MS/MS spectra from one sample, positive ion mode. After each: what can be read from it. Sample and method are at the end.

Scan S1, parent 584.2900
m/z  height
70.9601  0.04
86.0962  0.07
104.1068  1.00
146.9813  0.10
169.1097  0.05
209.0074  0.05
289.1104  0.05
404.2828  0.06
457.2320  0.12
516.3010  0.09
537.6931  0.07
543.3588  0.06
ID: Fragments with one fitting formula: 104.1068 C5H14NO+, 86.0962 C5H12N+. Retention time: 350 s.

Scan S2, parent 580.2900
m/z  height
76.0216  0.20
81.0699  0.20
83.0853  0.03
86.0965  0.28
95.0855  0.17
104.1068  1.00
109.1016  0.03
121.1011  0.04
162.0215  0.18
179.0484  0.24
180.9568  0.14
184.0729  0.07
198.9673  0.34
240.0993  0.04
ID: Formula candidates: C28H47NNaO8S+, score 0.53. Top candidate: [M+Na]+ of C28H47NO8S. If C28H47NNaO8S+: fragment formulas: 240.0993 C13H15NNaO2+, 198.9673 C5H4NaO5S+, 184.0729 C10H11NNaO+, 179.0484 C13H7O+, 162.0215 C5H8NO3S+, 121.1011 C9H13+, 104.1068 C5H14NO+, 95.0855 C7H11+, 86.0965 C5H12N+, 81.0699 C6H9+, 76.0216 C2H6NS+. Retention time: 367 s.

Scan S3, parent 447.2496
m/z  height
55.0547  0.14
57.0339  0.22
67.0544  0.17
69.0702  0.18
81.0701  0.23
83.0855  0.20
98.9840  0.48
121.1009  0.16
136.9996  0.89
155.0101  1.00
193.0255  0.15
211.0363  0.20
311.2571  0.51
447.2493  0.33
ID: Tentative composition C22H40O7P+. This ion alone may not settle the call. Retention time: 364 s.
Peak assignments: 55.0547 C4H7+ | 57.0339 C3H5O+ | 67.0544 C5H7+ | 69.0702 C5H9+ | 81.0701 C6H9+ | 83.0855 C6H11+ | 98.9840 H4O4P+ | 121.1009 C9H13+ | 136.9996 C3H6O4P+ | 155.0101 C3H8O5P+ | 193.0255 C6H10O5P+ | 211.0363 C6H12O6P+ | 311.2571 C19H35O3+ | 447.2493 C22H40O7P+ precursor

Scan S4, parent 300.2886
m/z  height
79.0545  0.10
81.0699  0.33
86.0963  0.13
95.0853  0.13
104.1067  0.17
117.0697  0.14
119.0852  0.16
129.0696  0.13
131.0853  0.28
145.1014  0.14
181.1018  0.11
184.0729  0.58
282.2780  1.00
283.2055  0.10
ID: Losses from the precursor: H2O to 282.2780. Fragments with one fitting formula: 104.1067 C5H14NO+, 95.0853 C7H11+, 86.0963 C5H12N+, 81.0699 C6H9+, 79.0545 C6H7+. Retention time: 356 s.

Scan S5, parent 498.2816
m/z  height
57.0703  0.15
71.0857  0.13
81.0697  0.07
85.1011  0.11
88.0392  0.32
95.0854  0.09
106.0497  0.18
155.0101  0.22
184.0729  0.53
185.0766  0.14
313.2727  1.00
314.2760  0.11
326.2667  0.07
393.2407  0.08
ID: A weak lead: LPS 16:0, C22H44NO9P, [M+H]+. Retention time: 364 s.
Peak assignments: 57.0703 C4H9+ | 71.0857 C5H11+ | 81.0697 C6H9+ | 85.1011 C6H13+ | 88.0392 C3H6NO2+ | 95.0854 C7H11+ | 106.0497 C3H8NO3+ | 155.0101 C3H8O5P+ | 184.0729 C5H15NO4P+ | 313.2727 C19H37O3+ | 393.2407 C19H38O6P+

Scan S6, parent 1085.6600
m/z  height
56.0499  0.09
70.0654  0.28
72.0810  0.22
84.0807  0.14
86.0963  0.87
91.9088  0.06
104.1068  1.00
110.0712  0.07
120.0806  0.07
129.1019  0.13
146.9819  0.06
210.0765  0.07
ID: Fragments with one fitting formula: 129.1019 C6H13N2O+, 120.0806 C8H10N+, 110.0712 C5H8N3+, 104.1068 C5H14NO+, 86.0963 C5H12N+, 84.0807 C5H10N+, 72.0810 C4H10N+, 70.0654 C4H8N+, 56.0499 C3H6N+. Retention time: 363 s.

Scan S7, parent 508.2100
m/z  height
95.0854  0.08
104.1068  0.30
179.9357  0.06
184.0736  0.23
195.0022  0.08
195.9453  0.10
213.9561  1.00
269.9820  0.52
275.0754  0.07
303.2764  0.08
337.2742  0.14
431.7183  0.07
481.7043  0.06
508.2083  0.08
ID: Fragments with one fitting formula: 104.1068 C5H14NO+, 95.0854 C7H11+. Retention time: 371 s.

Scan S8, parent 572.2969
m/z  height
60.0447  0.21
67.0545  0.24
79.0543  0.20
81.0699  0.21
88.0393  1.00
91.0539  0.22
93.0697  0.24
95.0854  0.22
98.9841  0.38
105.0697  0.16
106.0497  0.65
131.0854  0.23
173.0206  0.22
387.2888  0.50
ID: A weak lead: LPS 22:5, C28H46NO9P, [M+H]+. Retention time: 368 s.
Peak assignments: 60.0447 C2H6NO+ | 67.0545 C5H7+ | 79.0543 C6H7+ | 81.0699 C6H9+ | 88.0393 C3H6NO2+ | 91.0539 C7H7+ | 93.0697 C7H9+ | 95.0854 C7H11+ | 98.9841 H4O4P+ | 105.0697 C8H9+ | 106.0497 C3H8NO3+ | 131.0854 C10H11+ | 173.0206 C3H10O6P+ | 387.2888 C25H39O3+

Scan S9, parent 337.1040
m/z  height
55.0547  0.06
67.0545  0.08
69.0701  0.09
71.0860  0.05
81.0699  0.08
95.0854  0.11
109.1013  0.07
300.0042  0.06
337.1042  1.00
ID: Tentative composition C18H18NaO5+. Retention time: 349 s.
Peak assignments: 55.0547 C4H7+ | 67.0545 C5H7+ | 69.0701 C5H9+ | 71.0860 C5H11+ | 81.0699 C6H9+ | 95.0854 C7H11+ | 109.1013 C8H13+ | 337.1042 C18H18NaO5+ precursor

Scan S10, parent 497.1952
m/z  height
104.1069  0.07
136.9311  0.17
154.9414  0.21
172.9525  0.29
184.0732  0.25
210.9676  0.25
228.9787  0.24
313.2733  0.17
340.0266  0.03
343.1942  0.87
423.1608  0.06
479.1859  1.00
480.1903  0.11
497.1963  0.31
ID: Losses from the precursor: H2O to 479.1859. Fragments with one fitting formula: 104.1069 C5H14NO+. Retention time: 360 s.

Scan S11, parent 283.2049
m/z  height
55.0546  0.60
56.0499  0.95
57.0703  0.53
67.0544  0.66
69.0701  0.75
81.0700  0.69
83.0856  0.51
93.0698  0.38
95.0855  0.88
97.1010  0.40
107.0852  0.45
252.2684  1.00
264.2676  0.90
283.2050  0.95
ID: Composition C20H27O+; not identified further. A better scan would help confirm this. Retention time: 353 s.
Peak assignments: 55.0546 C4H7+ | 57.0703 C4H9+ | 67.0544 C5H7+ | 69.0701 C5H9+ | 81.0700 C6H9+ | 83.0856 C6H11+ | 93.0698 C7H9+ | 95.0855 C7H11+ | 97.1010 C7H13+ | 107.0852 C8H11+ | 283.2050 C20H27O+ precursor

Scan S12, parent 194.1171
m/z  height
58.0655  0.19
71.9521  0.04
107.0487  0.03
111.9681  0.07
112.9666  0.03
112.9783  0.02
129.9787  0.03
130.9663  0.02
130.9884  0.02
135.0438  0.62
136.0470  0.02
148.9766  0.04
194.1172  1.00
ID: [M]+ of C11H16NO2; best candidate, uncertain: (4-carboxyphenyl)methyl-trimethylazanium, C[N+](C)(C)Cc1ccc(C(=O)O)cc1. Retention time: 352 s.
Peak assignments: 58.0655 C3H8N+ | 107.0487 C7H7O+ | 135.0438 C8H7O2+ | 194.1172 C11H16NO2+ precursor
Structure candidates for C11H16NO2 [M]+, most likely first: 0.52 (4-carboxyphenyl)methyl-trimethylazanium, C[N+](C)(C)Cc1ccc(C(=O)O)cc1 | 0.48 not listed

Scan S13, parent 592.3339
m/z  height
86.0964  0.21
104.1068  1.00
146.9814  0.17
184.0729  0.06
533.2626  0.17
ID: Probably LPC 22:5, C30H52NO7P, as [M+Na]+. Retention time: 370 s.
Peak assignments: 86.0964 C5H12N+ | 104.1068 C5H14NO+ | 146.9814 C2H5NaO4P+ | 533.2626 C27H43NaO7P+

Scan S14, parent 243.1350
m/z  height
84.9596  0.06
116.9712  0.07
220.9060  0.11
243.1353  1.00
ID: Composition C14H20NaO2+; not identified further. This ion alone may not settle the call. Retention time: 369 s.

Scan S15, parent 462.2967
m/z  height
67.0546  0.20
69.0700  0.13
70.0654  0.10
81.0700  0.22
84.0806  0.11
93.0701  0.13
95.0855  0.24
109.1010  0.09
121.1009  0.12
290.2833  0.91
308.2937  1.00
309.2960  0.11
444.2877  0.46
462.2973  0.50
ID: Probably LPE O-18:3, C23H44NO6P, as [M+H]+. Retention time: 369 s.
Peak assignments: 67.0546 C5H7+ | 69.0700 C5H9+ | 70.0654 C4H8N+ | 81.0700 C6H9+ | 84.0806 C5H10N+ | 93.0701 C7H9+ | 95.0855 C7H11+ | 109.1010 C8H13+ | 121.1009 C9H13+ | 290.2833 C20H36N+ | 308.2937 C20H38NO+ | 444.2877 C23H43NO5P+ | 462.2973 C23H45NO6P+ precursor

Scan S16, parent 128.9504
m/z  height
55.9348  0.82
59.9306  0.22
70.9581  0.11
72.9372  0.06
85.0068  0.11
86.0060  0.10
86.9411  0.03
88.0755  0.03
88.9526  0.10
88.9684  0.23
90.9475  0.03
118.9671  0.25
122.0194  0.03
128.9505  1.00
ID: Reads as inorganic or metal-containing ion. Retention time: 372 s.

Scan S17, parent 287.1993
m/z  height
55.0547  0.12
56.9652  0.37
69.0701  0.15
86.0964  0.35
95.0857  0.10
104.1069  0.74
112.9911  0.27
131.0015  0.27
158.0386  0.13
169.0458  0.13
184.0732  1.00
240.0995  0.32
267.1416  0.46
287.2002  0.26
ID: Fragments with one fitting formula: 95.0857 C7H11+, 86.0964 C5H12N+, 69.0701 C5H9+, 55.0547 C4H7+. Retention time: 348 s.

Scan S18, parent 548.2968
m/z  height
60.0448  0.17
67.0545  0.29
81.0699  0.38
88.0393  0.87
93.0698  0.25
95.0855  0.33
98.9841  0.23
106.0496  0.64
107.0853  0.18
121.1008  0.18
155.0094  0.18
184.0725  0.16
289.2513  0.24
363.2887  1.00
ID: A weak lead: LPS 20:3, C26H46NO9P, [M+H]+. Retention time: 371 s.
Peak assignments: 60.0448 C2H6NO+ | 67.0545 C5H7+ | 81.0699 C6H9+ | 88.0393 C3H6NO2+ | 93.0698 C7H9+ | 95.0855 C7H11+ | 98.9841 H4O4P+ | 106.0496 C3H8NO3+ | 107.0853 C8H11+ | 121.1008 C9H13+ | 155.0094 C3H8O5P+ | 184.0725 C5H15NO4P+ | 289.2513 C20H33O+ | 363.2887 C23H39O3+

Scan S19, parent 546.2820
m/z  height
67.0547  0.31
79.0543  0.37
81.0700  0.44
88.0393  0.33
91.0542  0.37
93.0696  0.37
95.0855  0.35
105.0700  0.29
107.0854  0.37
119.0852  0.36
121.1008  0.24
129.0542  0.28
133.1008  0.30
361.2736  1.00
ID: A weak lead: LPS 20:4, C26H44NO9P, [M+H]+. Retention time: 352 s.
Peak assignments: 67.0547 C5H7+ | 79.0543 C6H7+ | 81.0700 C6H9+ | 88.0393 C3H6NO2+ | 91.0542 C7H7+ | 93.0696 C7H9+ | 95.0855 C7H11+ | 105.0700 C8H9+ | 107.0854 C8H11+ | 119.0852 C9H11+ | 121.1008 C9H13+ | 129.0542 C6H9O3+ | 133.1008 C10H13+ | 361.2736 C23H37O3+

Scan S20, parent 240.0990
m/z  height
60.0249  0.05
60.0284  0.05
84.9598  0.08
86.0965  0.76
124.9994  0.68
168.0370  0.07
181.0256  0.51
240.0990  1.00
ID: [M]+ of C8H19NO5P; a weak lead is C[N+](C)(C)CCOP(=O)(O)OCCC=O or something close to it. Class: Organic phosphoric acids and derivatives. Retention time: 368 s.
Peak assignments: 86.0965 C5H12N+ | 124.9994 C2H6O4P+ | 181.0256 C5H10O5P+ | 240.0990 C8H19NO5P+ precursor
Structure candidates, most likely first: 0.30 Glycero-3-phosphocholine, C[N+](C)(C)CCOP(=O)([O-])OCC(O)CO as [M+H-H2O]+ | 0.21 C[N+](C)(C)CCOP(=O)(O)OCCC=O as [M]+ | 0.06 C[N+](C)(C)CCOP(=O)([O-])OCC1CO1 as [M+H]+ | 0.06 2-oxopropyl 2-(trimethylazaniumyl)ethyl phosphate, CC(=O)COP(=O)([O-])OCC[N+](C)(C)C as [M]+ | 0.37 not listed

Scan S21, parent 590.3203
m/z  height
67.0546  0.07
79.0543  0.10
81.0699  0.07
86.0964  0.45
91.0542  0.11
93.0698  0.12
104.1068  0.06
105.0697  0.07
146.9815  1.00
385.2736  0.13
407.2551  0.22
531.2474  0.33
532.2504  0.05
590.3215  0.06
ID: A weak lead: LPC 22:6, C30H50NO7P, [M+Na]+. Retention time: 358 s.
Peak assignments: 67.0546 C5H7+ | 79.0543 C6H7+ | 81.0699 C6H9+ | 86.0964 C5H12N+ | 91.0542 C7H7+ | 93.0698 C7H9+ | 104.1068 C5H14NO+ | 105.0697 C8H9+ | 146.9815 C2H5NaO4P+ | 385.2736 C25H37O3+ | 531.2474 C27H41NaO7P+ | 590.3215 C30H50NNaO7P+ precursor

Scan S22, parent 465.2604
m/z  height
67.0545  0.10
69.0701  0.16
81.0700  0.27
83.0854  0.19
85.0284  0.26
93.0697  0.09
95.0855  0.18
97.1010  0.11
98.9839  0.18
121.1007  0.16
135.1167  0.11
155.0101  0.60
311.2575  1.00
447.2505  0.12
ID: Tentative composition C22H42O8P+. Class: Glycerophospholipids. Retention time: 364 s.
Peak assignments: 67.0545 C5H7+ | 69.0701 C5H9+ | 81.0700 C6H9+ | 83.0854 C6H11+ | 85.0284 C4H5O2+ | 93.0697 C7H9+ | 95.0855 C7H11+ | 97.1010 C7H13+ | 98.9839 H4O4P+ | 121.1007 C9H13+ | 135.1167 C10H15+ | 155.0101 C3H8O5P+ | 311.2575 C19H35O3+ | 447.2505 C22H40O7P+

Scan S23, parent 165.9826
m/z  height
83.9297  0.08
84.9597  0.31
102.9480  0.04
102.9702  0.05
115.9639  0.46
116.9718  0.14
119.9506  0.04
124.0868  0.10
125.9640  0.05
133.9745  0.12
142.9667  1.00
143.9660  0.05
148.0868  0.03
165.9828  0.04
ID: Reads as inorganic or metal-containing ion. Retention time: 355 s.

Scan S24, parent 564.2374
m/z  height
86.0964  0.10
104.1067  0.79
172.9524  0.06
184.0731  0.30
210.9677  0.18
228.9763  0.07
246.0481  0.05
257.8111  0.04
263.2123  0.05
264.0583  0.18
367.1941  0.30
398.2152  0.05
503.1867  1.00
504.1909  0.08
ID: Fragments with one fitting formula: 104.1067 C5H14NO+, 86.0964 C5H12N+. Retention time: 360 s.

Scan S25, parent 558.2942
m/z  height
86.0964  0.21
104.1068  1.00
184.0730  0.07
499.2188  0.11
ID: A weak lead: LPC 18:2, C26H50NO7P, [M+K]+. Retention time: 361 s.
Peak assignments: 86.0964 C5H12N+ | 104.1068 C5H14NO+

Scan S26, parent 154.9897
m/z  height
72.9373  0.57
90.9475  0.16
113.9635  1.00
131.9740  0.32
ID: Reads as inorganic or metal-containing ion. Retention time: 366 s.

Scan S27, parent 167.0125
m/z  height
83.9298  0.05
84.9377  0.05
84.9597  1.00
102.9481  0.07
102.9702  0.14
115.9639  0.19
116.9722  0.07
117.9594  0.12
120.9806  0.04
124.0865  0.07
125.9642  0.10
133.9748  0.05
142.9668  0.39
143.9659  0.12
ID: Reads as inorganic or metal-containing ion. Retention time: 369 s.

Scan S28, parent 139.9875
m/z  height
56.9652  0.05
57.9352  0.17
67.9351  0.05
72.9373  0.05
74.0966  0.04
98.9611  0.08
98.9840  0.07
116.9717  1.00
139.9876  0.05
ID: Reads as inorganic or metal-containing ion. Retention time: 372 s.

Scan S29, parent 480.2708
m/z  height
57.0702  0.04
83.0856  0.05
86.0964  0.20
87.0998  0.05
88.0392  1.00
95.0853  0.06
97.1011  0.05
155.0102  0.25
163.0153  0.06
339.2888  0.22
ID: Tentative composition C22H43NO8P+. Retention time: 372 s.
Peak assignments: 57.0702 C4H9+ | 83.0856 C6H11+ | 86.0964 C5H12N+ | 88.0392 C3H6NO2+ | 95.0853 C7H11+ | 97.1011 C7H13+ | 155.0102 C3H8O5P+ | 163.0153 C5H8O4P+ | 339.2888 C21H39O3+

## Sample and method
Sample origin: Mus musculus
Acquired on: Q Exactive
Preparation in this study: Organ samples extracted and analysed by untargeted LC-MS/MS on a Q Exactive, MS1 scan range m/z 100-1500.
This injection: sex: female; material: lung
Data set: ABX 3D Mouse Plates 22-28
